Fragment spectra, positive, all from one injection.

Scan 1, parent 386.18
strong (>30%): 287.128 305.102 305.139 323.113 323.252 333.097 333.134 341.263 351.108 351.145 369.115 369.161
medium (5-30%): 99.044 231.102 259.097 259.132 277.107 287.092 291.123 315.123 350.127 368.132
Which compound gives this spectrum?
By mass alone: 99.044 C5H7O2+. Eluted at 3.7 min.

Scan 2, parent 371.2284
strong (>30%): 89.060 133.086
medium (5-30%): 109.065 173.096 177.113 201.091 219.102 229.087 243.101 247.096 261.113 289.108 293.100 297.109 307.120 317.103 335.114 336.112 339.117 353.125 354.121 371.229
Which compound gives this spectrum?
By mass alone: 173.096 C12H13O+, 133.086 C6H13O3+, 109.065 C7H9O+, 89.060 C4H9O2+. Eluted at 3.6 min.

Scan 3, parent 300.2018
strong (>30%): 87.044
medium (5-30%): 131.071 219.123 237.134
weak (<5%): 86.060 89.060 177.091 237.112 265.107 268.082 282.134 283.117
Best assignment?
By mass alone: 87.044 C4H7O2+. Eluted at 3.7 min.

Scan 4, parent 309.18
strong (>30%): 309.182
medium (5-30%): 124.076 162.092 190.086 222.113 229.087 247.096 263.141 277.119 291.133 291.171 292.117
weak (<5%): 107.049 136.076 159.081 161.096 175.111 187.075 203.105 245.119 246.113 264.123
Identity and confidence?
By mass alone: 136.076 C8H10NO+, 124.076 C7H10NO+, 107.049 C7H7O+. Eluted at 3.6 min.

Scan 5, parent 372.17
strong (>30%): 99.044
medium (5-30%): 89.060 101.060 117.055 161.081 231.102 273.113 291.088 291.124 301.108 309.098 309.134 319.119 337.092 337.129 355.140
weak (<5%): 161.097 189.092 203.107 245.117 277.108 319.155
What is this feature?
Reads as metal adduct ion. A better scan would help confirm this. Eluted at 3.7 min.

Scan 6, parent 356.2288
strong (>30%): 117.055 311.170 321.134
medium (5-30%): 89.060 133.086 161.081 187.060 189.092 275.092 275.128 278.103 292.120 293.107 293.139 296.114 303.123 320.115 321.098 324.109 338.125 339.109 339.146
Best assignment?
By mass alone: 133.086 C6H13O3+, 117.055 C5H9O3+, 89.060 C4H9O2+. Eluted at 3.8 min.

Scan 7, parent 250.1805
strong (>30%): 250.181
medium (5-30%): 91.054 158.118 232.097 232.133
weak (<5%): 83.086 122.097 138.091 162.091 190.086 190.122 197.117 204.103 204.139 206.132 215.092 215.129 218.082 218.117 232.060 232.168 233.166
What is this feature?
By mass alone: 158.118 C8H16NO2+, 122.097 C8H12N+, 91.054 C7H7+. Eluted at 3.6 min.

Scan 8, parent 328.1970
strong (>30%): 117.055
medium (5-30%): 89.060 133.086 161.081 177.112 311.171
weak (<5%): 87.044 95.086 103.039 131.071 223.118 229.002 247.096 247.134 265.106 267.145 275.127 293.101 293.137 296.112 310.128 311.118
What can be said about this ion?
By mass alone: 133.086 C6H13O3+, 117.055 C5H9O3+, 89.060 C4H9O2+. Eluted at 3.8 min.

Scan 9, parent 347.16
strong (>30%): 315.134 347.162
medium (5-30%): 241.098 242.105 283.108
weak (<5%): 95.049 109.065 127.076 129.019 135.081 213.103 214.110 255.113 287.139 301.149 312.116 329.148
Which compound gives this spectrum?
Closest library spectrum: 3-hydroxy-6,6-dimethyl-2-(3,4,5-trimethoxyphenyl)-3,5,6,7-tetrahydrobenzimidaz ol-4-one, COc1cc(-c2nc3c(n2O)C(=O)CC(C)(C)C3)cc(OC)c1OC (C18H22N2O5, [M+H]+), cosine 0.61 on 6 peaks; too weak to name it. Eluted at 3.8 min.

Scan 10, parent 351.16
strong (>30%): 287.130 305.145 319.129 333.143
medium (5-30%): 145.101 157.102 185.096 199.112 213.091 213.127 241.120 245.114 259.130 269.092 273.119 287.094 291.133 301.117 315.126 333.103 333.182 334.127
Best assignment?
Probably not a sample metabolite as such: calcium adduct ion, CaC16H27N2O4+. Eluted at 3.7 min.

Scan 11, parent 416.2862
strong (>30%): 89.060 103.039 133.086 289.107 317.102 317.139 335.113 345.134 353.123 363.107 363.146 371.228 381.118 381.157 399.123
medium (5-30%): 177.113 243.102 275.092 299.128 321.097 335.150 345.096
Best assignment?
By mass alone: 133.086 C6H13O3+, 103.039 C4H7O3+, 89.060 C4H9O2+. Eluted at 3.6 min.

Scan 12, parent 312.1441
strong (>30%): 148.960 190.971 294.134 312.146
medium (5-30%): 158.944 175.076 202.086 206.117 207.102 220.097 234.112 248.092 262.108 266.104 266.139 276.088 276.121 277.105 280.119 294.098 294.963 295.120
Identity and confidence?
No annotation. Eluted at 3.6 min.

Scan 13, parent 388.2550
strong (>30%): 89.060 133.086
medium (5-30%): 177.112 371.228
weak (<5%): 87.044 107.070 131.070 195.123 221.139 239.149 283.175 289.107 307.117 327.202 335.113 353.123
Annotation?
By mass alone: 133.086 C6H13O3+, 89.060 C4H9O2+. Eluted at 3.6 min.

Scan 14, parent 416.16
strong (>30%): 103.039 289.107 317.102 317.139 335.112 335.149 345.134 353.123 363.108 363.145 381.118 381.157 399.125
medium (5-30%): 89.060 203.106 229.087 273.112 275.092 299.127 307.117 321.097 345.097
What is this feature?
By mass alone: 103.039 C4H7O3+, 89.060 C4H9O2+. Eluted at 3.6 min.

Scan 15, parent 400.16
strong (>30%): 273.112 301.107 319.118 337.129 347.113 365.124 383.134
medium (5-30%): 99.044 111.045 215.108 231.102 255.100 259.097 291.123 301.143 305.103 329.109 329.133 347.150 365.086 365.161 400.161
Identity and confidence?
By mass alone: 111.045 C6H7O2+, 99.044 C5H7O2+. Eluted at 3.6 min.

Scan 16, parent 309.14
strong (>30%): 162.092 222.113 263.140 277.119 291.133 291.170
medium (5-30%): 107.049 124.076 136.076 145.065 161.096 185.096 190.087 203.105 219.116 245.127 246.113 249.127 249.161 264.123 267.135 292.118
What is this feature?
Reads as metal adduct ion. Eluted at 3.6 min.

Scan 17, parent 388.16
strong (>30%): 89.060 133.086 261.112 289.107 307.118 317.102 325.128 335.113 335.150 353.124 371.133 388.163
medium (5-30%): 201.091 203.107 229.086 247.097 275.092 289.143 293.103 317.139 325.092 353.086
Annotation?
By mass alone: 133.086 C6H13O3+, 89.060 C4H9O2+. Eluted at 3.6 min.

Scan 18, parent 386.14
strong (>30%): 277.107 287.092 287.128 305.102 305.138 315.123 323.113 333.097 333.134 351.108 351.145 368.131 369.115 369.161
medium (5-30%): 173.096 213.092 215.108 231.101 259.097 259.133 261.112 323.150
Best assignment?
Reads as metal adduct ion. A better scan would help confirm this. Eluted at 3.6 min.

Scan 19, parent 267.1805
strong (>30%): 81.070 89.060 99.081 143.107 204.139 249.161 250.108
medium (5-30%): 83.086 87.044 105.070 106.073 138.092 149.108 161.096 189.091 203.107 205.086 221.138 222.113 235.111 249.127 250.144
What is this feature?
By mass alone: 149.108 C9H13N2+, 138.092 C8H12NO+, 89.060 C4H9O2+. Eluted at 3.8 min.

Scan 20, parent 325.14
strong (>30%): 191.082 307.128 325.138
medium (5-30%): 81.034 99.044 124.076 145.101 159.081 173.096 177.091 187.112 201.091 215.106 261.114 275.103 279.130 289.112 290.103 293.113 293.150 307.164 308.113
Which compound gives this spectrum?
By mass alone: 145.101 C11H13+, 124.076 C7H10NO+, 99.044 C5H7O2+, 81.034 C5H5O+. Eluted at 3.7 min.

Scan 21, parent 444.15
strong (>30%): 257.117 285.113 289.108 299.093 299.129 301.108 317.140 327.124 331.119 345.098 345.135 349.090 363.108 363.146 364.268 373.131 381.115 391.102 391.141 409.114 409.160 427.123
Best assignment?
Not annotated. Eluted at 3.7 min.

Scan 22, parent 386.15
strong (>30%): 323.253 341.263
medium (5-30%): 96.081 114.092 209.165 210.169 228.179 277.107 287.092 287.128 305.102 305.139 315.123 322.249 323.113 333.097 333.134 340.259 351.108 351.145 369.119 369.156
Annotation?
Reads as metal adduct ion. Eluted at 3.7 min.

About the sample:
Source given for the study: environmental samples
Instrument: Q Exactive
Study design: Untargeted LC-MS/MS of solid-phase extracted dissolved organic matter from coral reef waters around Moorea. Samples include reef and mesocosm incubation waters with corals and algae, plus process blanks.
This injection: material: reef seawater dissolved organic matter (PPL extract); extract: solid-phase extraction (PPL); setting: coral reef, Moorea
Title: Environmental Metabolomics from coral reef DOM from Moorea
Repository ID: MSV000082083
